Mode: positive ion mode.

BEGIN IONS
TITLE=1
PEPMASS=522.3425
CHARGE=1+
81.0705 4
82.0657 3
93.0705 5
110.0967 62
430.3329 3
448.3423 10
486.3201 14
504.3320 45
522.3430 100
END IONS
Ion C29H48NO7+, likely [M+H]+ of C29H47NO7; structure open. Confidence 0.89. Elutes at 6.7 min.
Annotated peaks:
  81.0705 = C6H9+
  82.0657 = C5H8N+
  93.0705 = C7H9+
  110.0967 = C7H12N+
  430.3329 = C27H44NO3+ loss of C2H4O4
  448.3423 = C27H46NO4+ loss of C2H2O3
  522.3430 = C29H48NO7+ (precursor)

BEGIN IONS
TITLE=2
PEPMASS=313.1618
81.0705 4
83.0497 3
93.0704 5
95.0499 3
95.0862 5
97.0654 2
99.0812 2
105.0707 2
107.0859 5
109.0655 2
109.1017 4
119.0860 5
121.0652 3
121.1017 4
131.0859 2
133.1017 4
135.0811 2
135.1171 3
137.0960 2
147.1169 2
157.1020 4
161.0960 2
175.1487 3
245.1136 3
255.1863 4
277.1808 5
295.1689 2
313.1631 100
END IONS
Ion formula probably C14H26NaO6+. This spectrum alone may not be enough to confirm it. Confidence 0.50. Elutes at 7.6 min.
Annotated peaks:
  81.0705 = C6H9+
  83.0497 = C5H7O+
  93.0704 = C7H9+
  95.0499 = C6H7O+
  95.0862 = C7H11+
  97.0654 = C6H9O+
  99.0812 = C6H11O+
  105.0707 = C8H9+
  107.0859 = C8H11+
  109.0655 = C7H9O+
  109.1017 = C8H13+
  119.0860 = C9H11+
  121.0652 = C8H9O+
  121.1017 = C9H13+
  131.0859 = C10H11+
  133.1017 = C10H13+
  135.0811 = C9H11O+
  135.1171 = C10H15+
  137.0960 = C9H13O+
  147.1169 = C11H15+
  157.1020 = C12H13+
  161.0960 = C11H13O+
  175.1487 = C13H19+
  313.1631 = C14H26NaO6+ (precursor)

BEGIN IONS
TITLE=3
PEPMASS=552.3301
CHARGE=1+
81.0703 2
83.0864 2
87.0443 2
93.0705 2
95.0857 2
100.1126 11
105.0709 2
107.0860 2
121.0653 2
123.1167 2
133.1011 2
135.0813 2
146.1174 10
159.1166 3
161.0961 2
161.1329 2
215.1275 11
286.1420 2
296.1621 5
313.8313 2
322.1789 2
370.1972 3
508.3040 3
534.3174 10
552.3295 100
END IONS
Fragments with one fitting formula: 161.1329 C12H17+, 135.0813 C9H11O+, 121.0653 C8H9O+, 107.0860 C8H11+, 100.1126 C6H14N+, 95.0857 C7H11+, 93.0705 C7H9+, 87.0443 C4H7O2+, 81.0703 C6H9+. No confident formula. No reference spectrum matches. Elutes at 8.9 min.

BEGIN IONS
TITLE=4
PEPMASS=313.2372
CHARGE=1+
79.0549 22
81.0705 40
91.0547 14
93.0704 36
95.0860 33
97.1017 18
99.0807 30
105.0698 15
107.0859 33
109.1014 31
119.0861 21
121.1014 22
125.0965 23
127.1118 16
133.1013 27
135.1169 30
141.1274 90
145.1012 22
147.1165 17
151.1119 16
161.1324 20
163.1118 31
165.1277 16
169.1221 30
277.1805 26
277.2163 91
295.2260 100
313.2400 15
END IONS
Ion formula C18H33O4+; adduct and structure open. Confidence 1.00. Elutes at 8.3 min.
Annotated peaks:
  79.0549 = C6H7+
  81.0705 = C6H9+
  91.0547 = C7H7+
  93.0704 = C7H9+
  95.0860 = C7H11+
  97.1017 = C7H13+
  99.0807 = C6H11O+
  105.0698 = C8H9+
  107.0859 = C8H11+
  109.1014 = C8H13+
  119.0861 = C9H11+
  121.1014 = C9H13+
  125.0965 = C8H13O+
  127.1118 = C8H15O+
  133.1013 = C10H13+
  135.1169 = C10H15+
  141.1274 = C9H17O+
  145.1012 = C11H13+
  147.1165 = C11H15+
  151.1119 = C10H15O+
  161.1324 = C12H17+
  163.1118 = C11H15O+
  165.1277 = C11H17O+
  169.1221 = C10H17O2+
  277.2163 = C18H29O2+ loss of 2 H2O
  313.2400 = C18H33O4+ (precursor)

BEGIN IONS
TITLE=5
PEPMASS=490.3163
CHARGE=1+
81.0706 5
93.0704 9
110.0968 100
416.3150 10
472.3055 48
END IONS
Fragments with one fitting formula: 110.0968 C7H12N+, 93.0704 C7H9+, 81.0706 C6H9+. No confident formula. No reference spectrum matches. Elutes at 7.0 min.

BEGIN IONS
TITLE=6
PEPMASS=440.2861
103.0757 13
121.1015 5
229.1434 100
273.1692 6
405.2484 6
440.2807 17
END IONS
Ion C20H42NO9+, likely [M+NH4]+ of C20H38O9; structure open. Confidence 0.85. Elutes at 7.1 min.
Annotated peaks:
  103.0757 = C5H11O2+
  121.1015 = C9H13+
  229.1434 = C12H21O4+
Possible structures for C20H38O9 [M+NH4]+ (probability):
  O=C(O)CCCCCCCCC(=O)OCCOCCOCCOCCOCCO (0.48)
  none of these (0.52)

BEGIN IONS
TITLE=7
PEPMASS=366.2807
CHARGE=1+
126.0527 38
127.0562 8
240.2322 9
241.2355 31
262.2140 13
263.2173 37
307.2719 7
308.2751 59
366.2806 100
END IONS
Ion formula probably C19H38N2NaO3+. The selected precursor is its M+1 isotope peak. Elutes at 8.5 min.

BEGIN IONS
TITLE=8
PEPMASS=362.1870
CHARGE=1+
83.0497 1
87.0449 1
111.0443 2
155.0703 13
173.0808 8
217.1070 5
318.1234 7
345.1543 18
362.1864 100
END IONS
Fragments with one fitting formula: 155.0703 C8H11O3+, 111.0443 C6H7O2+, 83.0497 C5H7O+. No confident formula. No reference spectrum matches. Elutes at 7.2 min.

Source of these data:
Source given for the study: environmental samples
MS platform: Q Exactive
Preparation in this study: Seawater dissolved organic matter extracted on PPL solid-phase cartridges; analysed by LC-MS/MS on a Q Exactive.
Setting: coastal survey (MBHUI)
Extract: PPL solid phase extraction
Material: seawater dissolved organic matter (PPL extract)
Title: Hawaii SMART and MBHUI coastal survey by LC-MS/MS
Keywords: DOM, Hawaii, Non-targeted LC-MS/MS
